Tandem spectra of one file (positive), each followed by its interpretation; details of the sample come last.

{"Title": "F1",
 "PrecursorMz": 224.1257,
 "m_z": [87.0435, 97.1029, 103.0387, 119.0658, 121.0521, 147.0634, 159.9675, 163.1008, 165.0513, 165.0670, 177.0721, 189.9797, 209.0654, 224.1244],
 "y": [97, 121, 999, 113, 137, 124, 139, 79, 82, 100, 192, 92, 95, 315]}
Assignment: Fragments with one fitting formula: 103.0387 C4H7O3+, 87.0435 C4H7O2+. Elutes at 1.4 min.

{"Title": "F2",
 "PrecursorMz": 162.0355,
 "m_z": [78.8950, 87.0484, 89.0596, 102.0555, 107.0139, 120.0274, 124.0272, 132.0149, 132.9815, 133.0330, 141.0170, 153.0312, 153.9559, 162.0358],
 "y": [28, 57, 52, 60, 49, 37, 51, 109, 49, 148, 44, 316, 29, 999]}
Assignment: Fragments with one fitting formula: 102.0555 C4H8NO2+, 89.0596 C4H9O2+. Commonly read as 89.0596 (polyethylene glycol unit), though other structures fit. Elutes at 2.1 min.

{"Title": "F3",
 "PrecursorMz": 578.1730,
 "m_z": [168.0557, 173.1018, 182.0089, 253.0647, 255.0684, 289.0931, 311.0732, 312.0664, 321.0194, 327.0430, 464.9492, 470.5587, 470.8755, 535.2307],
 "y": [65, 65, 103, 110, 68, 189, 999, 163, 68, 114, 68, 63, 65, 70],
 "assignment": ["", "", "C8H8NS2+", "", "", "", "", "", "", "", "", "", "", ""]}
Assignment: Ion formula probably C24H29N9NaO3S2+. Estimated probability 0.58. Elutes at 2.1 min.

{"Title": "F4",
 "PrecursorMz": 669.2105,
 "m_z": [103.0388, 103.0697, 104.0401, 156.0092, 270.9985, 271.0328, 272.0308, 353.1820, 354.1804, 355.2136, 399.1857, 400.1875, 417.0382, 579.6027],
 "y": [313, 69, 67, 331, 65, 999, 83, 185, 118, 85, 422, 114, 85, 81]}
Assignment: Fragments with one fitting formula: 103.0388 C4H7O3+. Elutes at 2.7 min.

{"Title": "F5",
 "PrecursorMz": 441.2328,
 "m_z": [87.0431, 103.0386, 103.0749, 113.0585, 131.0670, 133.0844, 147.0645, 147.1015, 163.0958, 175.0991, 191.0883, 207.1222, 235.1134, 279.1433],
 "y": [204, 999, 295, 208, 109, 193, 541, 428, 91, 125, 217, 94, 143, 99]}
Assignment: Fragments with one fitting formula: 103.0386 C4H7O3+, 87.0431 C4H7O2+. Elutes at 2.8 min.

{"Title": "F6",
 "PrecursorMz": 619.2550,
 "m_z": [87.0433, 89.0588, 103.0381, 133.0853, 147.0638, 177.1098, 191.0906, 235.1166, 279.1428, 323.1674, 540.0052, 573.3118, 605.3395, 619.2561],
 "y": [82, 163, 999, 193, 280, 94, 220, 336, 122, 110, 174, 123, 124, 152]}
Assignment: Fragments with one fitting formula: 103.0381 C4H7O3+, 89.0588 C4H9O2+, 87.0433 C4H7O2+. Commonly read as 89.0588 (polyethylene glycol unit), though other structures fit. Elutes at 3.1 min.

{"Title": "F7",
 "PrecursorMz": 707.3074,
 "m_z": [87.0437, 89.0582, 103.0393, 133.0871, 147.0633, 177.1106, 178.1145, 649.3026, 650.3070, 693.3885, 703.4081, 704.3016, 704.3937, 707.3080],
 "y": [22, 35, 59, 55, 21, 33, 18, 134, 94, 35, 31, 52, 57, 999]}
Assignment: Fragments with one fitting formula: 103.0393 C4H7O3+, 87.0437 C4H7O2+. Elutes at 3.2 min.

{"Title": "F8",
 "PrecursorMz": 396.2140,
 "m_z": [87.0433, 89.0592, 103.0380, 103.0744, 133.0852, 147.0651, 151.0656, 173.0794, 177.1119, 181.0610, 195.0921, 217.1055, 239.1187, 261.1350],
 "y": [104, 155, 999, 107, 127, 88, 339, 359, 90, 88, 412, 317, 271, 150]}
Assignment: Fragments with one fitting formula: 103.0380 C4H7O3+, 89.0592 C4H9O2+, 87.0433 C4H7O2+. Commonly read as 89.0592 (polyethylene glycol unit), though other structures fit. Elutes at 3.3 min.

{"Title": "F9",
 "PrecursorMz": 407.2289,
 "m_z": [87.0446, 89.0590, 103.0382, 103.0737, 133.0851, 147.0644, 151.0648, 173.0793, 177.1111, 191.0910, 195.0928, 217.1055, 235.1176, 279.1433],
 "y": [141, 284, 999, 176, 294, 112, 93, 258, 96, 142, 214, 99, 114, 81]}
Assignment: Fragments with one fitting formula: 103.0382 C4H7O3+, 89.0590 C4H9O2+, 87.0446 C4H7O2+. Commonly read as 89.0590 (polyethylene glycol unit), though other structures fit. Elutes at 3.4 min.

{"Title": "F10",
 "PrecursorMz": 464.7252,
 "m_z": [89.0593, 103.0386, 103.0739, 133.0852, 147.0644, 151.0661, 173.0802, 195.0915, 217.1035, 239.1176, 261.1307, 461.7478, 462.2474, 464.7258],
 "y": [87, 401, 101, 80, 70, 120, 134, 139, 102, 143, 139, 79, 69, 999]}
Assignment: Fragments with one fitting formula: 103.0386 C4H7O3+, 89.0593 C4H9O2+. Commonly read as 89.0593 (polyethylene glycol unit), though other structures fit. Elutes at 3.4 min.

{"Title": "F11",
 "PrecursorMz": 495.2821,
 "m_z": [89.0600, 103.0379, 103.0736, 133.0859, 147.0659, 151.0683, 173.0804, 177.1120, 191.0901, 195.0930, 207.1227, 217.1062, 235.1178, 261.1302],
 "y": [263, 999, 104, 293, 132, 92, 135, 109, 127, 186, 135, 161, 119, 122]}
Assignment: Fragments with one fitting formula: 133.0859 C6H13O3+, 103.0379 C4H7O3+, 89.0600 C4H9O2+. Commonly read as 133.0859 (polyethylene glycol unit), 89.0600 (polyethylene glycol unit), though other structures fit. Elutes at 3.5 min.

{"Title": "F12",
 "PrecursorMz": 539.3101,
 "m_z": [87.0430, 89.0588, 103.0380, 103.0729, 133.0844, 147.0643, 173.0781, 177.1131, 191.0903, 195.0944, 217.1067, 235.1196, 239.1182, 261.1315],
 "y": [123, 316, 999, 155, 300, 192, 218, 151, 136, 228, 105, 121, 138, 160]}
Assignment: Fragments with one fitting formula: 103.0380 C4H7O3+, 89.0588 C4H9O2+, 87.0430 C4H7O2+. Commonly read as 89.0588 (polyethylene glycol unit), though other structures fit. Elutes at 3.6 min.

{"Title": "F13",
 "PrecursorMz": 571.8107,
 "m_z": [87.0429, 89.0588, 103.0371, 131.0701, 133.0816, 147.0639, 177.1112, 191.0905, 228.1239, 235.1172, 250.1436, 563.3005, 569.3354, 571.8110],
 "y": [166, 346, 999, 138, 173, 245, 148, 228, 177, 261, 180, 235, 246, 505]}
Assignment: Fragments with one fitting formula: 89.0588 C4H9O2+, 87.0429 C4H7O2+. Commonly read as 89.0588 (polyethylene glycol unit), though other structures fit. Elutes at 3.7 min.

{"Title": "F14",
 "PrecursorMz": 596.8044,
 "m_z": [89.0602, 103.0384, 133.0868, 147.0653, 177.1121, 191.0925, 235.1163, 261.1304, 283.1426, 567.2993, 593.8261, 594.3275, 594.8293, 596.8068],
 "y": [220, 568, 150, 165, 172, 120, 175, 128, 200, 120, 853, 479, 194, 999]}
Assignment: Fragments with one fitting formula: 103.0384 C4H7O3+, 89.0602 C4H9O2+. Commonly read as 89.0602 (polyethylene glycol unit), though other structures fit. Elutes at 3.7 min.

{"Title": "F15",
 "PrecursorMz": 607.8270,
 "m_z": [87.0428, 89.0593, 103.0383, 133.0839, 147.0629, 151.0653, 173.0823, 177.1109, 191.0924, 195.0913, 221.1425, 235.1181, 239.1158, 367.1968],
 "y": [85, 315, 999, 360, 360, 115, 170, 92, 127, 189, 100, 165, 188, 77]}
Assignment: Fragments with one fitting formula: 103.0383 C4H7O3+, 89.0593 C4H9O2+, 87.0428 C4H7O2+. Commonly read as 89.0593 (polyethylene glycol unit), though other structures fit. Elutes at 3.7 min.

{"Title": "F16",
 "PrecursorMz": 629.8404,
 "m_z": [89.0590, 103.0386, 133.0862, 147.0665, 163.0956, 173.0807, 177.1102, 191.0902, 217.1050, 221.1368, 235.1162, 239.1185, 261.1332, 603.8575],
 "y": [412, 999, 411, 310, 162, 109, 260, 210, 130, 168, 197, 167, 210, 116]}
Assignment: Fragments with one fitting formula: 133.0862 C6H13O3+, 103.0386 C4H7O3+, 89.0590 C4H9O2+. Commonly read as 133.0862 (polyethylene glycol unit), 89.0590 (polyethylene glycol unit), though other structures fit. Elutes at 3.7 min.

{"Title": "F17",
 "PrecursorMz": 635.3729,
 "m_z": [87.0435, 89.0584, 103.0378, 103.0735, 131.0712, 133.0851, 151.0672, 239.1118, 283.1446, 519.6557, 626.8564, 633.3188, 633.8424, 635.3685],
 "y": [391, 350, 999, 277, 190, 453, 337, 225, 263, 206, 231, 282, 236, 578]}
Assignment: Fragments with one fitting formula: 103.0378 C4H7O3+, 87.0435 C4H7O2+. Elutes at 3.8 min.

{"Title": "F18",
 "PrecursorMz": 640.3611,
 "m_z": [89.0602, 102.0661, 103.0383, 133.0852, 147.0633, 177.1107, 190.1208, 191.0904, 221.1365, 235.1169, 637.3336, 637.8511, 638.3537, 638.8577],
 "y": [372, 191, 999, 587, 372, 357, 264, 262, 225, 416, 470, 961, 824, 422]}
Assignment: Fragments with one fitting formula: 103.0383 C4H7O3+, 89.0602 C4H9O2+. Commonly read as 89.0602 (polyethylene glycol unit), though other structures fit. Elutes at 3.8 min.

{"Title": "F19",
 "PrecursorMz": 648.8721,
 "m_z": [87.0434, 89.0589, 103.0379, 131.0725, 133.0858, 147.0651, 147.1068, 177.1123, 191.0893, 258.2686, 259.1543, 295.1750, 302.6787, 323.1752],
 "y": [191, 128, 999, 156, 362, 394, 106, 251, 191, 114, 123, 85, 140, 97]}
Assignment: Fragments with one fitting formula: 103.0379 C4H7O3+, 89.0589 C4H9O2+, 87.0434 C4H7O2+. Elutes at 3.8 min.

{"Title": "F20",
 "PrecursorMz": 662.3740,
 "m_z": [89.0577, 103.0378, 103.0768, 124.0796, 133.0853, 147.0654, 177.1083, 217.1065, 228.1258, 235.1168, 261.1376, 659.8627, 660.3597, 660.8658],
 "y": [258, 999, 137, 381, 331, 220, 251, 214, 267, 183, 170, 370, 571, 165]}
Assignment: Fragments with one fitting formula: 103.0378 C4H7O3+. Elutes at 3.8 min.

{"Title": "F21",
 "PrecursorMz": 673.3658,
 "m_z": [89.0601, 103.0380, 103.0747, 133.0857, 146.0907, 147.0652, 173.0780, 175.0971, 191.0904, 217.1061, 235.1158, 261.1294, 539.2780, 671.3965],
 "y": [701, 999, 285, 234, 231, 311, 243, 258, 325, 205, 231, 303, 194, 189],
 "assignment": ["C4H9O2+", "C4H7O3+", "C5H11O2+", "C6H13O3+", "", "C6H11O4+", "", "C8H15O4+", "C8H15O5+", "C10H17O5+", "C10H19O6+", "", "", ""]}
Assignment: Ion formula probably C30H57O16+. This scan alone may not settle the call. Estimated probability 0.75. Elutes at 3.8 min.
Chance of each structure for C30H56O16 [M+H]+: C=C(C)C(=O)OCCOCCOCCOCCOCCOCCOCCOCCOCCOCCOCCOCCOCC(=O)O, p=0.13; none of these, p=0.87

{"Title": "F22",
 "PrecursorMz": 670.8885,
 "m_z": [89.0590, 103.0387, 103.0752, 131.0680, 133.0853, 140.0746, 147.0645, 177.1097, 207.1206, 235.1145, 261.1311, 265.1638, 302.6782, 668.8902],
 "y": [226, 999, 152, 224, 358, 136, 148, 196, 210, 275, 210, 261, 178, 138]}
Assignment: Fragments with one fitting formula: 103.0387 C4H7O3+, 89.0590 C4H9O2+. Commonly read as 89.0590 (polyethylene glycol unit), though other structures fit. Elutes at 3.8 min.

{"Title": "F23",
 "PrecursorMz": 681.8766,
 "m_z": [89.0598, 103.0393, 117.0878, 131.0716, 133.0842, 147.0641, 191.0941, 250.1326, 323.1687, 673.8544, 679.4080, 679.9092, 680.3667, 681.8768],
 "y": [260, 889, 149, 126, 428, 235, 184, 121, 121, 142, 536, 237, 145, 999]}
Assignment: Fragments with one fitting formula: 103.0393 C4H7O3+, 89.0598 C4H9O2+. Commonly read as 89.0598 (polyethylene glycol unit), though other structures fit. Elutes at 3.8 min.

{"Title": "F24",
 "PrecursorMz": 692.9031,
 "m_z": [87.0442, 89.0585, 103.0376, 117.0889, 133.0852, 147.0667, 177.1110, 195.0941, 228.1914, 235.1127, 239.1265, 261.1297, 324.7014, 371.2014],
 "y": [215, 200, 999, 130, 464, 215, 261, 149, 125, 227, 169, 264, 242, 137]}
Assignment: Fragments with one fitting formula: 89.0585 C4H9O2+, 87.0442 C4H7O2+. Commonly read as 89.0585 (polyethylene glycol unit), though other structures fit. Elutes at 3.8 min.

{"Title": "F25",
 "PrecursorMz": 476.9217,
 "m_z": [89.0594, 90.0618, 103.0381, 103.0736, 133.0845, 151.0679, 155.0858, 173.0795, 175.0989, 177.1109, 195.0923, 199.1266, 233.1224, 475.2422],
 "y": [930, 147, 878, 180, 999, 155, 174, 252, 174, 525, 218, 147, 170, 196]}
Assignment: Fragments with one fitting formula: 155.0858 C12H11+, 103.0381 C4H7O3+, 89.0594 C4H9O2+. Commonly read as 89.0594 (polyethylene glycol unit), though other structures fit. Elutes at 3.8 min.

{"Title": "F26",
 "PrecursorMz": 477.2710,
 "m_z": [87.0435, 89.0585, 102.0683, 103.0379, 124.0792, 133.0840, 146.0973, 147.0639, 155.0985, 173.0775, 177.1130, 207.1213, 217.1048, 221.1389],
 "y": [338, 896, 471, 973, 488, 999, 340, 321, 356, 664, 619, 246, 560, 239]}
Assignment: Fragments with one fitting formula: 103.0379 C4H7O3+, 89.0585 C4H9O2+, 87.0435 C4H7O2+. Commonly read as 89.0585 (polyethylene glycol unit), though other structures fit. Elutes at 3.8 min.

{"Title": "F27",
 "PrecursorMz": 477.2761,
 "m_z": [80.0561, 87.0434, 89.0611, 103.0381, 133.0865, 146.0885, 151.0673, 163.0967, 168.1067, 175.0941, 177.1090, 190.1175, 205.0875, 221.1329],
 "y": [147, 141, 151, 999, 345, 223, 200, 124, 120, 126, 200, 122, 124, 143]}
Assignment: Fragments with one fitting formula: 133.0865 C6H13O3+, 103.0381 C4H7O3+, 87.0434 C4H7O2+. Commonly read as 133.0865 (polyethylene glycol unit), though other structures fit. Elutes at 3.9 min.

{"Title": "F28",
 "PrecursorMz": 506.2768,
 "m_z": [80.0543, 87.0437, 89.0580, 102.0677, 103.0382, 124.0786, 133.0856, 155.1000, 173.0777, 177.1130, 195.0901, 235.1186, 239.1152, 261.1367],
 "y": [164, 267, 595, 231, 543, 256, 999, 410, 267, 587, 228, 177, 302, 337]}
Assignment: Fragments with one fitting formula: 103.0382 C4H7O3+, 87.0437 C4H7O2+. Elutes at 3.9 min.

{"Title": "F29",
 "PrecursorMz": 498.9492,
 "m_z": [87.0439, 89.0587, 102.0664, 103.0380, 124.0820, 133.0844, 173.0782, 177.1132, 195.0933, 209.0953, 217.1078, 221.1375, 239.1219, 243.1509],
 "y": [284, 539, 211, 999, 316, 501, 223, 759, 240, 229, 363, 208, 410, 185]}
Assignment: Fragments with one fitting formula: 103.0380 C4H7O3+, 89.0587 C4H9O2+, 87.0439 C4H7O2+. Commonly read as 89.0587 (polyethylene glycol unit), though other structures fit. Elutes at 3.9 min.

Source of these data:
Species: Homo sapiens
Mass spectrometer: maXis
Study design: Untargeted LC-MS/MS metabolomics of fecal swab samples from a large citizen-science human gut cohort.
Material: feces
Clinical group: healthy
Extract: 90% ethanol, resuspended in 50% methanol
Project: AmericanGut3K dataset
